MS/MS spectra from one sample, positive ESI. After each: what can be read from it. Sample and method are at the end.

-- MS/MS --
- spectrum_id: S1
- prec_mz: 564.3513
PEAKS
    Peak: 133.087 / 999 C6H13O3+
    Peak: 547.325 / 503
    Peak: 177.115 / 343
    Peak: 131.067 / 295
    Peak: 221.139 / 261 C10H21O5+
    Peak: 548.331 / 231
    Peak: 177.136 / 226
    Peak: 134.088 / 217
    Peak: 178.117 / 208
    Peak: 283.164 / 142
    Peak: 131.923 / 133
    Peak: 262.905 / 119
    Peak: 78.883 / 117
    Peak: 353.218 / 117
    Peak: 219.140 / 112 C14H19O2+
    Peak: 408.896 / 112
    Peak: 560.841 / 112
    Peak: 89.058 / 110 C4H9O2+
    Peak: 279.067 / 110
    Peak: 346.857 / 110
    Peak: 309.192 / 105 C14H29O7+
    Peak: 331.919 / 105
    Peak: 247.087 / 103
    Peak: 298.928 / 103
    Peak: 415.241 / 103
    Peak: 529.921 / 103
    Peak: 178.137 / 101
    Peak: 220.130 / 101
    Peak: 298.952 / 101
    Peak: 328.894 / 101
    Peak: 180.958 / 98
    Peak: 246.771 / 98
    Peak: 103.044 / 96
    Peak: 289.091 / 96 C12H17O8+
    Peak: 313.933 / 96
    Peak: 328.202 / 94
Result: Best ion formula, uncertain: C24H54NO13+. (p = 0.75). Elutes at 3.5 min.

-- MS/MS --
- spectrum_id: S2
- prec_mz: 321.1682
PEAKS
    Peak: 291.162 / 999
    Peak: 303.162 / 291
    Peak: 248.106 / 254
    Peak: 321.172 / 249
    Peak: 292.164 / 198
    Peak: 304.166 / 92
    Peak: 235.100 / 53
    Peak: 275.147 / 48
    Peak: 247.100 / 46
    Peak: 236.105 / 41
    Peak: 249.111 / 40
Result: Reads as metal adduct ion. (p = 0.63). Elutes at 3.5 min.

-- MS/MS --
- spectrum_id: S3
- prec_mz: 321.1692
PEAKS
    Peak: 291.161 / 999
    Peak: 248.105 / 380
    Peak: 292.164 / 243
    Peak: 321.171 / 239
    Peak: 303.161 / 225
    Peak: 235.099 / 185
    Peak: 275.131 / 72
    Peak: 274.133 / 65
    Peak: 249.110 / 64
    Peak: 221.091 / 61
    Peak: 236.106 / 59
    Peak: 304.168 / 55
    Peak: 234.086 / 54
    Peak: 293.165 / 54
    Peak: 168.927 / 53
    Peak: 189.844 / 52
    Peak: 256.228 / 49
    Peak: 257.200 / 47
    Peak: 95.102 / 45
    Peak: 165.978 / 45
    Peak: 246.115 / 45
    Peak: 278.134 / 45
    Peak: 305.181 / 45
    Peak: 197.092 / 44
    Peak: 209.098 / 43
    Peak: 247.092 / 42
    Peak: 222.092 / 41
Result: Reads as metal adduct ion. (p = 0.63). Elutes at 3.5 min.

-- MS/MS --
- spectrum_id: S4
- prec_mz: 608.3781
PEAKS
    Peak: 133.087 / 999 C6H13O3+
    Peak: 591.358 / 421 C26H55O14+ (loss of NH3)
    Peak: 177.115 / 396
    Peak: 178.118 / 320
    Peak: 608.380 / 314 C26H58NO14+ (precursor)
    Peak: 309.188 / 247
    Peak: 592.354 / 225 C25H54NO14+ (loss of CH4)
    Peak: 415.272 / 188
    Peak: 265.167 / 180
    Peak: 231.046 / 163
    Peak: 223.154 / 160 C10H23O5+
    Peak: 392.990 / 157
    Peak: 133.022 / 143
    Peak: 176.100 / 143
    Peak: 180.125 / 143 C7H18NO4+
    Peak: 266.164 / 143
    Peak: 304.969 / 143
    Peak: 474.947 / 140
    Peak: 360.152 / 138
    Peak: 201.111 / 129 C10H17O4+
    Peak: 104.993 / 126
    Peak: 131.071 / 126 C6H11O3+
    Peak: 219.124 / 126 C10H19O5+
    Peak: 286.901 / 126
    Peak: 442.275 / 123
    Peak: 480.885 / 123
    Peak: 598.933 / 123
    Peak: 134.087 / 121
    Peak: 159.093 / 118
    Peak: 267.179 / 118 C12H27O6+
    Peak: 481.217 / 118
    Peak: 113.060 / 115 C6H9O2+
    Peak: 122.078 / 115
    Peak: 591.413 / 115
    Peak: 167.015 / 112
    Peak: 405.907 / 107
Result: Best ion formula, uncertain: C26H58NO14+. A better scan would help confirm this. (p = 0.74). Elutes at 3.6 min.

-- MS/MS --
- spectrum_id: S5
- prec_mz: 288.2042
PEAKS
    Peak: 271.182 / 999 C17H23N2O+ (loss of NH3)
    Peak: 243.187 / 448 C16H23N2+ (loss of CH3NO)
    Peak: 288.208 / 406 C17H26N3O+ (precursor)
    Peak: 272.185 / 217
    Peak: 132.069 / 193
    Peak: 145.078 / 161 C9H9N2+
    Peak: 273.197 / 125
    Peak: 191.106 / 123
    Peak: 183.043 / 117
    Peak: 138.907 / 107
    Peak: 121.105 / 105
    Peak: 164.924 / 102
    Peak: 175.018 / 102
    Peak: 173.080 / 98
    Peak: 261.092 / 94
    Peak: 135.087 / 92
    Peak: 176.112 / 92
    Peak: 271.888 / 92
    Peak: 217.131 / 90 C13H17N2O+ (loss of C4H9N)
    Peak: 231.890 / 90
    Peak: 167.921 / 88
    Peak: 186.109 / 88
    Peak: 270.200 / 88
    Peak: 243.096 / 86
    Peak: 244.179 / 84 C15H22N3+ (loss of C2H4O)
    Peak: 252.233 / 84
    Peak: 187.128 / 82
    Peak: 209.925 / 80
    Peak: 242.058 / 80
    Peak: 114.952 / 78
    Peak: 269.200 / 74
    Peak: 158.071 / 72 C9H8N3+
    Peak: 245.156 / 68
    Peak: 262.118 / 62
    Peak: 172.108 / 60
    Peak: 120.063 / 58
Result: Ion C17H26N3O+, likely [M+H]+ of C17H25N3O; structure open. A better scan would help confirm this. (p = 0.91). Elutes at 3.6 min.
Ranked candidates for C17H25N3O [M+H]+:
  NC(=O)CCCCCCCCCc1nc2ccccc2[nH]1 (in silico) (0.13)
  other (0.87)

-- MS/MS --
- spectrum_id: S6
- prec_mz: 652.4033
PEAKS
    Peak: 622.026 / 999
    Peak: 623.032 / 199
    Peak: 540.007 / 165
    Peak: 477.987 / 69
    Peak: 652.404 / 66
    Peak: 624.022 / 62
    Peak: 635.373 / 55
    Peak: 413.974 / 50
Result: Best ion formula, uncertain: C28H62NO15+. A better scan would help confirm this. Some main peaks are unassigned, so the spectrum may be mixed. Elutes at 3.7 min.

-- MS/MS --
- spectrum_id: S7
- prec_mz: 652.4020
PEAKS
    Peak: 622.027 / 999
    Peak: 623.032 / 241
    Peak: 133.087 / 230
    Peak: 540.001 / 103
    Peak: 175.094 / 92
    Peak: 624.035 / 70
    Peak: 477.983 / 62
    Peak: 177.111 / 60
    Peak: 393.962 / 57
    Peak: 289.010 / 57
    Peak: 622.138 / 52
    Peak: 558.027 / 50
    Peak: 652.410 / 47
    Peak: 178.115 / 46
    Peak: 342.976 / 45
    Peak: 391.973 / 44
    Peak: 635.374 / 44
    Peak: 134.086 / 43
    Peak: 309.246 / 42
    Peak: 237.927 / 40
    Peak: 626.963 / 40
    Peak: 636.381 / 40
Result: Best ion formula, uncertain: C28H62NO15+. A better scan would help confirm this. Some main peaks are unassigned, so the spectrum may be mixed. Elutes at 3.7 min.

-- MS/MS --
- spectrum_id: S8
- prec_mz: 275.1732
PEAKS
    Peak: 257.165 / 999 C16H21N2O+ (loss of H2O)
    Peak: 275.177 / 549 C16H23N2O2+ (precursor)
    Peak: 229.171 / 317 C15H21N2+ (loss of CH2O2)
    Peak: 132.069 / 264
    Peak: 145.077 / 166 C9H9N2+
    Peak: 258.167 / 150
    Peak: 133.072 / 148
    Peak: 158.080 / 102
    Peak: 213.132 / 100
    Peak: 131.059 / 76 C8H7N2+
    Peak: 230.176 / 65
    Peak: 259.104 / 65
    Peak: 146.085 / 61
    Peak: 157.074 / 58
    Peak: 241.159 / 54
    Peak: 243.139 / 53
    Peak: 173.122 / 52
    Peak: 256.919 / 52
    Peak: 202.133 / 51
    Peak: 92.067 / 50
    Peak: 91.882 / 49
    Peak: 159.094 / 49
    Peak: 186.117 / 49
    Peak: 187.122 / 49 C12H15N2+ (loss of C4H8O2)
    Peak: 75.959 / 48
    Peak: 171.076 / 47
    Peak: 239.149 / 47
    Peak: 214.840 / 46
    Peak: 259.136 / 45
    Peak: 119.063 / 43
    Peak: 132.958 / 43
    Peak: 119.082 / 42 C4H11N2O2+
    Peak: 161.907 / 41
    Peak: 232.196 / 41
    Peak: 259.176 / 40
Result: [M+H]+ of C16H22N2O2; best candidate, uncertain: 9-(1H-benzimidazol-2-yl)nonanoic acid, O=C(O)CCCCCCCCc1nc2ccccc2[nH]1. (p = 0.68). Elutes at 3.7 min.
Ranked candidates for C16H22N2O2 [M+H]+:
  9-(1H-benzimidazol-2-yl)nonanoic acid, O=C(O)CCCCCCCCc1nc2ccccc2[nH]1 (0.68)
  other (0.32)

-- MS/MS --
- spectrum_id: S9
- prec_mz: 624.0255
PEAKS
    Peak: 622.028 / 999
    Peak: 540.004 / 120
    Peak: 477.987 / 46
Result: Reads as inorganic or metal-containing ion. A better scan would help confirm this. (p = 0.56). Elutes at 3.8 min.

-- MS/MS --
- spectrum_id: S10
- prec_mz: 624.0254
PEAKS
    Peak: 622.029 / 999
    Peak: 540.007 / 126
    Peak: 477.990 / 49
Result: Reads as inorganic or metal-containing ion. A better scan would help confirm this. (p = 0.57). Elutes at 3.8 min.

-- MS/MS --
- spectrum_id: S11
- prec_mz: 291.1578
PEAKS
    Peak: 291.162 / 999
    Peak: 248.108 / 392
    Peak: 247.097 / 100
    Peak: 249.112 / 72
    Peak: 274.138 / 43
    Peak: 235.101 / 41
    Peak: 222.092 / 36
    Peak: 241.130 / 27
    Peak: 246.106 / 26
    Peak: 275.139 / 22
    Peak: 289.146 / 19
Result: Reads as metal adduct ion. (p = 0.75). Elutes at 3.9 min.

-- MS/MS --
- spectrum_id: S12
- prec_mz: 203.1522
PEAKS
    Peak: 203.156 / 999 C13H19N2+ (precursor)
    Peak: 132.068 / 405
    Peak: 131.060 / 186 C8H7N2+ (loss of C5H12)
    Peak: 145.075 / 179 C9H9N2+ (loss of C4H10)
    Peak: 142.074 / 175
    Peak: 116.051 / 149 C8H6N+ (loss of C5H13N)
    Peak: 127.076 / 135
    Peak: 160.115 / 135
    Peak: 172.113 / 135 C12H14N+ (loss of CH5N)
    Peak: 133.080 / 122
    Peak: 107.045 / 111
    Peak: 149.097 / 108
    Peak: 146.079 / 91
Result: Best ion formula, uncertain: C13H19N2+. (p = 0.64). Elutes at 3.9 min.
Ranked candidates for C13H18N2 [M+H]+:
  1-(3-methylbutyl)-1H-indol-4-amine, CC(C)CCn1ccc2c(N)cccc21 (0.17)
  Stobadine, Cc1ccc2c(c1)C1CN(C)CCC1N2 (0.07)
  other (0.76)

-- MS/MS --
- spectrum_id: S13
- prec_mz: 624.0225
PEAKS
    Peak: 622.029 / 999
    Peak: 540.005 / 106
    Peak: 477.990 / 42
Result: Reads as inorganic or metal-containing ion. A better scan would help confirm this. (p = 0.75). Elutes at 3.9 min.

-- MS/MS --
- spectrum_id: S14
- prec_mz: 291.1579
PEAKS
    Peak: 291.162 / 999 C18H19N4+ (precursor)
    Peak: 248.107 / 447
    Peak: 274.137 / 91 C18H16N3+ (loss of NH3)
    Peak: 247.098 / 82 C15H11N4+ (loss of C3H8)
    Peak: 249.110 / 75
    Peak: 235.100 / 61 C14H11N4+ (loss of C4H8)
    Peak: 246.104 / 33 C16H12N3+ (loss of C2H7N)
    Peak: 221.086 / 30
    Peak: 275.142 / 26
    Peak: 234.090 / 24
    Peak: 222.094 / 22
    Peak: 209.097 / 22
    Peak: 196.086 / 19 C12H10N3+ (loss of C6H9N)
Result: Ion C18H19N4+, likely [M+H]+ of C18H18N4; structure open. (p = 0.74). Elutes at 3.9 min.
Ranked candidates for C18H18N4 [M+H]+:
  spiro[1,3-dihydroimidazo[4,5-b]phenazine-2,1'-cyclohexane], c1ccc2nc3cc4c(cc3nc2c1)NC1(CCCCC1)N4 (0.23)
  other (0.77)

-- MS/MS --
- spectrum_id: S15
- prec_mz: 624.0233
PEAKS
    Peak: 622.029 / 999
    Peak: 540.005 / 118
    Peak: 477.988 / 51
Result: Reads as inorganic or metal-containing ion. A better scan would help confirm this. (p = 0.74). Elutes at 3.9 min.

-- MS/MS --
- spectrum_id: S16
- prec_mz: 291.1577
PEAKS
    Peak: 291.162 / 999 C18H19N4+ (precursor)
    Peak: 248.107 / 347
    Peak: 249.110 / 82
    Peak: 247.101 / 78
    Peak: 274.130 / 74
    Peak: 263.131 / 40 C16H15N4+ (loss of C2H4)
    Peak: 234.084 / 35
    Peak: 259.110 / 35
    Peak: 271.182 / 34
    Peak: 246.101 / 33 C16H12N3+ (loss of C2H7N)
    Peak: 235.093 / 32
    Peak: 239.119 / 29
    Peak: 171.099 / 29
    Peak: 208.082 / 28
    Peak: 247.850 / 27
    Peak: 197.090 / 26
    Peak: 111.124 / 26
    Peak: 175.092 / 25
    Peak: 250.111 / 25
    Peak: 272.167 / 25
    Peak: 232.111 / 25 C17H14N+ (loss of CH5N3)
    Peak: 274.207 / 25
    Peak: 275.217 / 24
    Peak: 262.117 / 23
    Peak: 272.124 / 23
    Peak: 157.078 / 22 C10H9N2+
    Peak: 210.104 / 22 C13H12N3+ (loss of C5H7N)
    Peak: 219.190 / 22
    Peak: 195.077 / 22
    Peak: 249.242 / 22
    Peak: 187.092 / 21
    Peak: 209.093 / 21
    Peak: 275.146 / 21
    Peak: 191.965 / 20
    Peak: 200.139 / 20
    Peak: 264.192 / 20
Result: Ion C18H19N4+, likely [M+H]+ of C18H18N4; structure open. A better scan would help confirm this. (p = 0.71). Elutes at 3.9 min.
Ranked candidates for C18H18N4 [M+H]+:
  spiro[1,3-dihydroimidazo[4,5-b]phenazine-2,1'-cyclohexane], c1ccc2nc3cc4c(cc3nc2c1)NC1(CCCCC1)N4 (0.19)
  other (0.81)

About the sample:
MS platform: impact
Preparation in this study: Sea surface water extracted on C18 or carbon solid phase; aerosol collected as sea spray; injections of 5-20 uL; reversed-phase LC on Bruker maXis Impact QTOF.
Method: injection 20 uL
Material: sea surface water
Extract: C18 solid-phase filter
Dataset: CAICE CARB C18 Aerosol Headspace Samples Maxis Impact LCMS Runs
Tags: CAICE
